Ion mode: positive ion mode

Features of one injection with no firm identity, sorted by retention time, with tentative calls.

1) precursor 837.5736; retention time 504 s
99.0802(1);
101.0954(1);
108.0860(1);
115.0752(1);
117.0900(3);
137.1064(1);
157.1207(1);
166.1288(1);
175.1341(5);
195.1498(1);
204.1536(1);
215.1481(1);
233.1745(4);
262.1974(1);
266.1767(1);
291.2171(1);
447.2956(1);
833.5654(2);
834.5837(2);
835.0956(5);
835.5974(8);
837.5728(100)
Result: Low-mass fragments fit 137.1064 C8H13N2+, 115.0752 C6H11O2+, 99.0802 C6H11O+.

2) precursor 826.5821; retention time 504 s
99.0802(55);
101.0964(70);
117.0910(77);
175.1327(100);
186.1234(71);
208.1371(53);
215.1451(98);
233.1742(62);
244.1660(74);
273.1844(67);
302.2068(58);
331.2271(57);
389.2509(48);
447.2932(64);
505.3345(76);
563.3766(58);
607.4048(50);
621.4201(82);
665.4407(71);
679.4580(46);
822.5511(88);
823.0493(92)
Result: Low-mass fragments fit 117.0910 C6H13O2+, 101.0964 C6H13O+, 99.0802 C6H11O+.

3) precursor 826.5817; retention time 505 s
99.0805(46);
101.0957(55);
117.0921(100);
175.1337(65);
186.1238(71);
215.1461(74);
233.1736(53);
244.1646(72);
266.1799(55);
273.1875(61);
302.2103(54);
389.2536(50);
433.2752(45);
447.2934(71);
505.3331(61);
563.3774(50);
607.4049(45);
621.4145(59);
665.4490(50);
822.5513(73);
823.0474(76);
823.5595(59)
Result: Low-mass fragments fit 99.0805 C6H11O+.

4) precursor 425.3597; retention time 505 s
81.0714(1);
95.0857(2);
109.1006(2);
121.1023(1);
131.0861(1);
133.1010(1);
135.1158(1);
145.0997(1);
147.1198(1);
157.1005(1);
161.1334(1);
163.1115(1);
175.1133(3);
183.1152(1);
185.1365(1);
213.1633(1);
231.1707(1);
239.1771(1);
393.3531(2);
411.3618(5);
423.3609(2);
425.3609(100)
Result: Composition C24H50NaO4+; not identified further. This ion alone may not settle the call.

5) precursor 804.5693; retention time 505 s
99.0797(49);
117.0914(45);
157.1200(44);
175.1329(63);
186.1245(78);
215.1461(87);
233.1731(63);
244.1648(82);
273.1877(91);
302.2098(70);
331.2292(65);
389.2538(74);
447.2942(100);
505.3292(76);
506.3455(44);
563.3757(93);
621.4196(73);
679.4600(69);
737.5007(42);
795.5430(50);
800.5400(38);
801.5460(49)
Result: Low-mass fragments fit 117.0914 C6H13O2+.

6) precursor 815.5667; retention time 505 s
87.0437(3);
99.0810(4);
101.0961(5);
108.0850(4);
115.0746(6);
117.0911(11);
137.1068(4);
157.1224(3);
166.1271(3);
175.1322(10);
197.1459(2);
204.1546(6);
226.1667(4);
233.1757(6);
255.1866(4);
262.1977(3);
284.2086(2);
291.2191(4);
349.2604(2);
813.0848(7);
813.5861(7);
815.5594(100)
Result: Low-mass fragments fit 157.1224 C9H17O2+, 137.1068 C8H13N2+, 117.0911 C6H13O2+, 101.0961 C6H13O+, 99.0810 C6H11O+, 87.0437 C4H7O2+.

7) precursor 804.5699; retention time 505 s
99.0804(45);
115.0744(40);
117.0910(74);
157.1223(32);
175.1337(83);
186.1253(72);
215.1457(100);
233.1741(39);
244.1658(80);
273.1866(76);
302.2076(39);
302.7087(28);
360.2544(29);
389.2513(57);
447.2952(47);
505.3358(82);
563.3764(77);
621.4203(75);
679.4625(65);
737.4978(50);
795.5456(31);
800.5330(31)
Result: Low-mass fragments fit 157.1223 C9H17O2+, 117.0910 C6H13O2+, 99.0804 C6H11O+.

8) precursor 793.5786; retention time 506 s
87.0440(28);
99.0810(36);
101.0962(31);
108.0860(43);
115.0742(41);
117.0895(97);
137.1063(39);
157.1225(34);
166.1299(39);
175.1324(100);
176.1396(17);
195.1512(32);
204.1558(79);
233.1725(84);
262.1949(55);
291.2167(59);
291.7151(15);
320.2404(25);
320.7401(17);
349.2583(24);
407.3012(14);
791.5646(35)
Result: Low-mass fragments fit 157.1225 C9H17O2+, 101.0962 C6H13O+, 87.0440 C4H7O2+.

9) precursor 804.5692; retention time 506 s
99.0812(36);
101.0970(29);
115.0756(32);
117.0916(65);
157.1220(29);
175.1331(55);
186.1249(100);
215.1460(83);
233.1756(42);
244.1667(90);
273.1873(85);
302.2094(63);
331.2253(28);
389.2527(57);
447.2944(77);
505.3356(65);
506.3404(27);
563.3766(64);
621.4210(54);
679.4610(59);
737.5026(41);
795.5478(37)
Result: Low-mass fragments fit 157.1220 C9H17O2+, 115.0756 C6H11O2+.

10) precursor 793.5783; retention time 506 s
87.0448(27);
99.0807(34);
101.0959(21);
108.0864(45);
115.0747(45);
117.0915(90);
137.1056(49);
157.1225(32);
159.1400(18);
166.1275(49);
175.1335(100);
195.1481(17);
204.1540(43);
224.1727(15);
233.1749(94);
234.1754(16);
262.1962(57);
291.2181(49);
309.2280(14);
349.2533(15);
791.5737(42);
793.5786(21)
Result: Low-mass fragments fit 157.1225 C9H17O2+, 117.0915 C6H13O2+, 101.0959 C6H13O+, 99.0807 C6H11O+.

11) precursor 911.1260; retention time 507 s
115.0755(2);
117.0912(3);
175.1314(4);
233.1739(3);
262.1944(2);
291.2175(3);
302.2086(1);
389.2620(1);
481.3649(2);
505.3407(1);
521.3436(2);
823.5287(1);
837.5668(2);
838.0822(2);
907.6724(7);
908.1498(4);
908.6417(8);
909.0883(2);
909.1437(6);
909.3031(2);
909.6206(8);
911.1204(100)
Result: Low-mass fragments fit 117.0912 C6H13O2+, 115.0755 C6H11O2+.

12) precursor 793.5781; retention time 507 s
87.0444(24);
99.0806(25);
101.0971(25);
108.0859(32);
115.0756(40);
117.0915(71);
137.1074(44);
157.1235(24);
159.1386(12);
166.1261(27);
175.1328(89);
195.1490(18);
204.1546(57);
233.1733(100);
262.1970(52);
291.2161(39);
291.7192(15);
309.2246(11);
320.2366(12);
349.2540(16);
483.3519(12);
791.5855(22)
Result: Low-mass fragments fit 137.1074 C8H13N2+, 117.0915 C6H13O2+, 115.0756 C6H11O2+, 99.0806 C6H11O+, 87.0444 C4H7O2+.

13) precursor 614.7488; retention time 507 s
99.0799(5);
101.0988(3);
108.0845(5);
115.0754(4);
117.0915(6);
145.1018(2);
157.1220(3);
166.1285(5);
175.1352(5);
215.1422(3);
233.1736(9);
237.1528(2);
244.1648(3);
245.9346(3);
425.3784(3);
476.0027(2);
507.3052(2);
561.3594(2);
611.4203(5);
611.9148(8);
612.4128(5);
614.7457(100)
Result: Low-mass fragments fit 157.1220 C9H17O2+, 117.0915 C6H13O2+, 115.0754 C6H11O2+.

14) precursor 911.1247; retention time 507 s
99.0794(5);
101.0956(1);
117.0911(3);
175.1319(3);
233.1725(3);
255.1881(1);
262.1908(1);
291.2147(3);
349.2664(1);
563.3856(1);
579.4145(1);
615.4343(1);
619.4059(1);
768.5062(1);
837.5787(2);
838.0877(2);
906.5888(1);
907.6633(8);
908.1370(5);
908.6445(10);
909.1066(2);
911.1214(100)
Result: Low-mass fragments fit 117.0911 C6H13O2+.

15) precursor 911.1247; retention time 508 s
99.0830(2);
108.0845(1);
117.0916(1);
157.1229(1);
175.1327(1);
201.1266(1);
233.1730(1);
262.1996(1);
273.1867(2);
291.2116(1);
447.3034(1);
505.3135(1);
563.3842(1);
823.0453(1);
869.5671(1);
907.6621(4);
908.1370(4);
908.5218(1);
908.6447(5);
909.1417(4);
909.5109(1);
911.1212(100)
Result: No annotation.

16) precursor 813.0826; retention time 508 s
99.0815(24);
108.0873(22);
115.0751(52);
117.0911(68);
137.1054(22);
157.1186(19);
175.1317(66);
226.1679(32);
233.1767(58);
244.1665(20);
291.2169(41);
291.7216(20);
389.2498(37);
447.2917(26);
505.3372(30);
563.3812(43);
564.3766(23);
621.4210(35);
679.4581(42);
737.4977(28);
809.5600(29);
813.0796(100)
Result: Low-mass fragments fit 117.0911 C6H13O2+, 115.0751 C6H11O2+.

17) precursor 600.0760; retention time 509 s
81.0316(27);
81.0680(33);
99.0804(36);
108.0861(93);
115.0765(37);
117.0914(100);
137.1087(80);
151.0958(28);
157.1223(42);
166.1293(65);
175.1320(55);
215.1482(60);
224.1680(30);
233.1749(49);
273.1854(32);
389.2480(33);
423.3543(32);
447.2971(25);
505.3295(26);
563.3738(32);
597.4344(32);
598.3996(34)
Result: Low-mass fragments fit 157.1223 C9H17O2+, 117.0914 C6H13O2+, 99.0804 C6H11O+.

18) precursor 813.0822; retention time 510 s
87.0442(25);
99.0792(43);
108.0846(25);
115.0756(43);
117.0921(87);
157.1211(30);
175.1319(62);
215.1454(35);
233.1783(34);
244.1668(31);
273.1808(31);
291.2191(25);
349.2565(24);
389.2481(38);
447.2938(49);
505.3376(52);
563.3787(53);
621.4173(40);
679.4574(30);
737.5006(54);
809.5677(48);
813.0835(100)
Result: Low-mass fragments fit 115.0756 C6H11O2+, 87.0442 C4H7O2+.

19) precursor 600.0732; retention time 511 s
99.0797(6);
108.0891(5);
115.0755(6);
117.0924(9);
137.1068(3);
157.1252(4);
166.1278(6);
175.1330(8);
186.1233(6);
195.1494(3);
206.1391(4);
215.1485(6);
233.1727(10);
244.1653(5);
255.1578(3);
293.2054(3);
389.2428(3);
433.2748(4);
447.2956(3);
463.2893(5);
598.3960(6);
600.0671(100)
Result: Low-mass fragments fit 137.1068 C8H13N2+, 115.0755 C6H11O2+.

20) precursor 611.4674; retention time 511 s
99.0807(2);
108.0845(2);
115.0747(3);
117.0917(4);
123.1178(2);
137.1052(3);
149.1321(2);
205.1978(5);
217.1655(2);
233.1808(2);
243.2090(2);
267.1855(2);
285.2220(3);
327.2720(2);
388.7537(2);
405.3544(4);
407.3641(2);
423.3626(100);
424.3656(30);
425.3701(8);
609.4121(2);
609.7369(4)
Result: Tentative composition C39H63O5+. A better scan would help confirm this.
Fragment ions: m/z 423.3626 C30H47O+ loss of C9H16O4

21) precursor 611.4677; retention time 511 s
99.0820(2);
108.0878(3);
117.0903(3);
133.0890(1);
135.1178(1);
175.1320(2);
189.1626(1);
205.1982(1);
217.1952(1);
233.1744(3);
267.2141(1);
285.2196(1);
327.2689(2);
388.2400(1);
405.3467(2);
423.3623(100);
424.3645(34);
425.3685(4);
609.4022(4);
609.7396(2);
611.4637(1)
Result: C39H63O5+; most likely C39H62O5 as [M+H]+. No structure assigned. Class: Prenol lipids. A better scan would help confirm this.
Fragment ions: m/z 423.3623 C30H47O+ loss of C9H16O4; m/z 611.4637 C39H63O5+ precursor

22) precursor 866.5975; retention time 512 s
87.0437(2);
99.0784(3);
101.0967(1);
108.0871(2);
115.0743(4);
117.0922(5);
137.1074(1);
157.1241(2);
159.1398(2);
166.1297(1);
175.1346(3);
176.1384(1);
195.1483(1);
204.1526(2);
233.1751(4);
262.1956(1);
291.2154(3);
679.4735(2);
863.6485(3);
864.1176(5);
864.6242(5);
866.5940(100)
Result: Low-mass fragments fit 137.1074 C8H13N2+, 87.0437 C4H7O2+.
